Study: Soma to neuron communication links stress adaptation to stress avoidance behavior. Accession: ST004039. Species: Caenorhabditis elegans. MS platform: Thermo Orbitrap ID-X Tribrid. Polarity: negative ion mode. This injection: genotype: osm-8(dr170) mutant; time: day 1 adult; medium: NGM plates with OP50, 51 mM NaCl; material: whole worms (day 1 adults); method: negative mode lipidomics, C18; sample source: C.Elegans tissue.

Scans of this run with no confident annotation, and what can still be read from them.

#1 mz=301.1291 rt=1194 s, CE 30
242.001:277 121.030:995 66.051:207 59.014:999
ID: Tentative composition C14H21O7-. The spectrum may be mixed.
Peak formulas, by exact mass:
m/z 59.014 C2H3O2-
m/z 121.030 C7H5O2-

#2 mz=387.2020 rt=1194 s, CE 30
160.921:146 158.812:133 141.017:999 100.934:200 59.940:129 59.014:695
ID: Tentative composition C19H31O8-. A better scan would help confirm this. Some main peaks are unassigned, so the spectrum may be mixed. The spectrum may be mixed.

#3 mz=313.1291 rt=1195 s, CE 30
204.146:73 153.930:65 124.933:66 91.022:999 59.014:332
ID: Tentative composition C15H21O7-. Another ion of the same compound would help confirm this. Some main peaks are unassigned, so the spectrum may be mixed. The spectrum may be mixed.

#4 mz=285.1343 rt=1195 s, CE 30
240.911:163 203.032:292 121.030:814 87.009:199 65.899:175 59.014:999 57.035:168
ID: Tentative composition C14H21O6-. The spectrum may be mixed.
Peak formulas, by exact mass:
m/z 57.035 C3H5O-
m/z 59.014 C2H3O2-
m/z 87.009 C3H3O3-
m/z 121.030 C7H5O2-

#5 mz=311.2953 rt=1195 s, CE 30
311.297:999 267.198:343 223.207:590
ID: Ion C20H39O2-, likely [M-H]- of C20H40O2; structure open. The spectrum may be mixed.
Peak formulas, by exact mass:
m/z 223.207 C15H27O-
m/z 311.297 precursor

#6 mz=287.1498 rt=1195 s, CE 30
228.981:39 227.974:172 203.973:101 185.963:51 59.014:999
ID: Tentative composition C14H23O6-. The spectrum may be mixed.
Peak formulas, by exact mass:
m/z 59.014 C2H3O2-

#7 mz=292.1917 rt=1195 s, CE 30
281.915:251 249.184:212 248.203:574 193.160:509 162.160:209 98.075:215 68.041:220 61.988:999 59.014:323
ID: Tentative composition C17H26NO3-. Another ion of the same compound would help confirm this.
Peak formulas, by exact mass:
m/z 59.014 C2H3O2-
m/z 193.160 C13H21O-
m/z 248.203 C16H26NO-

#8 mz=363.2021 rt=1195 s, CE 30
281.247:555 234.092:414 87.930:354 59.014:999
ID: Tentative composition C17H31O8-. A better scan would help confirm this. Some main peaks are unassigned, so the spectrum may be mixed. The spectrum may be mixed.

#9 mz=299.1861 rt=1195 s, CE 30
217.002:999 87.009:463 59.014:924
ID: Tentative composition C16H27O5-. The spectrum may be mixed.
Peak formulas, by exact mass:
m/z 59.014 C2H3O2-
m/z 87.009 C3H3O3-

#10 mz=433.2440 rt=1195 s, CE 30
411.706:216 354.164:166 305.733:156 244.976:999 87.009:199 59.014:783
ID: Tentative composition C21H37O9-. Another ion of the same compound would help confirm this. Some main peaks are unassigned, so the spectrum may be mixed. The spectrum may be mixed.

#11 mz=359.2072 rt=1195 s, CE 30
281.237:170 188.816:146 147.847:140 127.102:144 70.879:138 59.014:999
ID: The ion is C18H31O7-. A better scan would help confirm this. The spectrum may be mixed.
Peak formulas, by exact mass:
m/z 59.014 C2H3O2-

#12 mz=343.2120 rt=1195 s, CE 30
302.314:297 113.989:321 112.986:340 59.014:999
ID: Tentative composition C18H31O6-. The spectrum may be mixed.
Peak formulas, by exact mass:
m/z 59.014 C2H3O2-

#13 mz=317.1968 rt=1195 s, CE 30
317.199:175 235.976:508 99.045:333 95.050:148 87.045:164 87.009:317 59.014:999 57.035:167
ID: Tentative composition C16H29O6-. The spectrum may be mixed.
Peak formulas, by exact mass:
m/z 57.035 C3H5O-
m/z 59.014 C2H3O2-
m/z 87.009 C3H3O3-
m/z 87.045 C4H7O2-
m/z 95.050 C6H7O-
m/z 99.045 C5H7O2-
m/z 317.199 precursor

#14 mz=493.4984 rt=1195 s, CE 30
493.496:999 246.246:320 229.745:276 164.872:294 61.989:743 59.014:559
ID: Tentative composition C33H65O2-. A better scan would help confirm this. Some main peaks are unassigned, so the spectrum may be mixed. The spectrum may be mixed.

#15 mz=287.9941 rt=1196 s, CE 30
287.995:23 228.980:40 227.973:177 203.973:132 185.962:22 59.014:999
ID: Mass differences fit C2H4O2 to 227.973. No confident formula. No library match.

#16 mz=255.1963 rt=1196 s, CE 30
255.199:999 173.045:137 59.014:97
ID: Tentative composition C15H27O3-. Another ion of the same compound would help confirm this. The spectrum may be mixed.

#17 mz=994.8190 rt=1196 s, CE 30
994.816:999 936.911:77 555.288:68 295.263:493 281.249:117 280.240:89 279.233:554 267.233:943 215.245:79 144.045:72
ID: Ion C59H113NO8P-, likely [M-H]- of C59H114NO8P; structure open. Class: Glycerophospholipids. A better scan would help confirm this.
Possible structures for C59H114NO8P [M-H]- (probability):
CCCCCCCCC=CCCCCCCCC(=O)OC(COC=CCCCCCCCCCCCCCCCC)COP(=O)(O)OCCNC(=O)CCCCCCCCCCCCCCCCC 24%
none of these 76%
Peak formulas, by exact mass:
m/z 144.045 C9H6NO-
m/z 267.233 C17H31O2-
m/z 279.233 C18H31O2-
m/z 281.249 C18H33O2-
m/z 295.263 C19H35O2-
m/z 994.816 precursor

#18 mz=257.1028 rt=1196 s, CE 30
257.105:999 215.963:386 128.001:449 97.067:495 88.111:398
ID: The ion is C12H17O6-. A better scan would help confirm this. The spectrum may be mixed.

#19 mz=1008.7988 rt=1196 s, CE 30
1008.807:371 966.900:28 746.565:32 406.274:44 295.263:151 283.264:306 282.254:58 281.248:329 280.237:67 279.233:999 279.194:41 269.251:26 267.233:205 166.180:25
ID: Ion C59H111NO9P-, likely [M-H]- of C59H112NO9P; structure open. Class: Glycerophospholipids.
Possible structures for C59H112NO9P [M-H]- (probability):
CCCCCC=CCC=CCCCCCCCC(=O)OCC(COP(=O)(O)OCCNC(=O)CCCCCCCCCCCCCCCCC)OC(=O)CCCCCCCCCCCCCCCCC 30%
none of these 70%
Peak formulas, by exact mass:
m/z 267.233 C17H31O2-
m/z 279.233 C18H31O2-
m/z 281.248 C18H33O2-
m/z 283.264 C18H35O2-
m/z 406.274 C20H41NO5P-
m/z 1008.807 precursor
